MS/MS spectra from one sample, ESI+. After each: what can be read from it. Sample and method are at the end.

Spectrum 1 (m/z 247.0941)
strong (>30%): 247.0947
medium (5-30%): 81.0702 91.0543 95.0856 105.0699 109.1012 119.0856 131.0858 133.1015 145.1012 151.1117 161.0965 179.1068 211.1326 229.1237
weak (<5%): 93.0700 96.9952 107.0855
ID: Ion formula probably C12H16NaO4+. Estimated probability 0.58. Retention time: 6.8 min.
Peak assignments: 247.0947: precursor; 179.1068: C11H15O2+; 161.0965: C11H13O+; 151.1117: C10H15O+; 145.1012: C11H13+; 131.0858: C10H11+; 119.0856: C9H11+; 109.1012: C8H13+; 107.0855: C8H11+; 105.0699: C8H9+; 95.0856: C7H11+; 93.0700: C7H9+; 91.0543: C7H7+; 81.0702: C6H9+

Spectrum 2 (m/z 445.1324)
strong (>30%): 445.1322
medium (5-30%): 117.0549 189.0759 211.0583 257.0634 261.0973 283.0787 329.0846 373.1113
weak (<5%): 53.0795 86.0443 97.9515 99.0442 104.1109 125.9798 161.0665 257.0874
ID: C17H26NaO12+; most likely C17H26O12 as [M+Na]+. No structure assigned. Estimated probability 0.89. Retention time: 6.7 min.
Peak assignments: 445.1322: precursor; 373.1113: C14H22NaO10+; 329.0846: C12H18NaO9+; 283.0787: C11H16NaO7+; 261.0973: C11H17O7+; 257.0874: C8H17O9+; 257.0634: C9H14NaO7+; 211.0583: C8H12NaO5+; 189.0759: C8H13O5+; 117.0549: C5H9O3+; 99.0442: C5H7O2+
Chance of each structure for C17H26O12 [M+Na]+: CC(O)C(=O)OC(C)C(=O)OC(C)C(=O)OC(C)C(=O)OC(C)C(=O)OCCO (in silico) (0.14); none of these (0.86)

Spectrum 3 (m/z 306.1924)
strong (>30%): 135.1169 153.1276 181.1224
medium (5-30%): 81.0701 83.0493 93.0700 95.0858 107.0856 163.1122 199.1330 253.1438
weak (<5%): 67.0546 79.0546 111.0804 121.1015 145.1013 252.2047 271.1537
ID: Low-mass fragments fit 153.1276 C10H17O+, 107.0856 C8H11+, 95.0858 C7H11+, 93.0700 C7H9+, 83.0493 C5H7O+, 81.0701 C6H9+. Formula candidates: C14H28NO6+ 0.42. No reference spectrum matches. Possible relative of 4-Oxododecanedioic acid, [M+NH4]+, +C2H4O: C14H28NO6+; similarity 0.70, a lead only. Retention time: 6.7 min.

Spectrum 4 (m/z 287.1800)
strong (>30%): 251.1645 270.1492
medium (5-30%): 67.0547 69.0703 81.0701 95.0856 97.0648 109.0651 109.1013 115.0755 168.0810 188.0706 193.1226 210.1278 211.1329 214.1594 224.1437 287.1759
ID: Low-mass fragments fit 115.0755 C6H11O2+, 109.1013 C8H13+, 109.0651 C7H9O+, 97.0648 C6H9O+, 95.0856 C7H11+, 81.0701 C6H9+, 69.0703 C5H9+, 67.0547 C5H7+. No formula scored well. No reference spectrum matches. Retention time: 6.6 min.

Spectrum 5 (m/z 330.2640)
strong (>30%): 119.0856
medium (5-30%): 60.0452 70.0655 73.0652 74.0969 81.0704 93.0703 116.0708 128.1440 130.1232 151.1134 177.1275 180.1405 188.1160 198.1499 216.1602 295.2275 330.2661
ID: C18H36NO4+; most likely C18H32O4 as [M+NH4]+. No structure assigned. Estimated probability 0.82. Retention time: 6.7 min.
Peak assignments: 330.2661: precursor; 295.2275: C18H31O3+; 216.1602: C11H22NO3+; 198.1499: C11H20NO2+; 177.1275: C12H17O+; 119.0856: C9H11+; 93.0703: C7H9+; 81.0704: C6H9+; 73.0652: C4H9O+

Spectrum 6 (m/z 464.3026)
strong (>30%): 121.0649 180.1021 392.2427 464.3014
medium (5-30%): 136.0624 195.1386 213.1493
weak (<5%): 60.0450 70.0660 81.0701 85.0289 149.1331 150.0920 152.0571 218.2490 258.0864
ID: Low-mass fragments fit 121.0649 C8H9O+. Formula candidates: C26H42NO6+ 0.15. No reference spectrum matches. Retention time: 6.8 min.

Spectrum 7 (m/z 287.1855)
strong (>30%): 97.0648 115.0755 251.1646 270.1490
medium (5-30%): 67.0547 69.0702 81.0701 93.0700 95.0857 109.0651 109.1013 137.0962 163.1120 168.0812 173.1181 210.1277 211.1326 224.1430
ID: C15H27O5+; most likely C15H26O5 as [M+H]+. No structure assigned. Estimated probability 0.78. Retention time: 6.7 min.
Peak assignments: 251.1646: C15H23O3+; 211.1326: C12H19O3+; 173.1181: C9H17O3+; 137.0962: C9H13O+; 115.0755: C6H11O2+; 109.1013: C8H13+; 109.0651: C7H9O+; 97.0648: C6H9O+; 95.0857: C7H11+; 93.0700: C7H9+; 81.0701: C6H9+; 69.0702: C5H9+; 67.0547: C5H7+

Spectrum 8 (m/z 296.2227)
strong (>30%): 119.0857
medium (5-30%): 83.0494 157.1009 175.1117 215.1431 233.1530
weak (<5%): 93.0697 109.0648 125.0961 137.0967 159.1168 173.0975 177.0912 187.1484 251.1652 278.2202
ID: C17H30NO3+; most likely C17H26O3 as [M+NH4]+. No structure assigned. Estimated probability 0.71. Retention time: 6.6 min.
Peak assignments: 233.1530: C15H21O2+; 215.1431: C15H19O+; 157.1009: C12H13+; 119.0857: C9H11+; 83.0494: C5H7O+

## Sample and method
Acquired on: Q Exactive
This injection: material: Pickles; extract: methanol-water 1:1; method: reverse phase C18, positive ESI, Q Exactive
Study: Burger ingredients common human diet
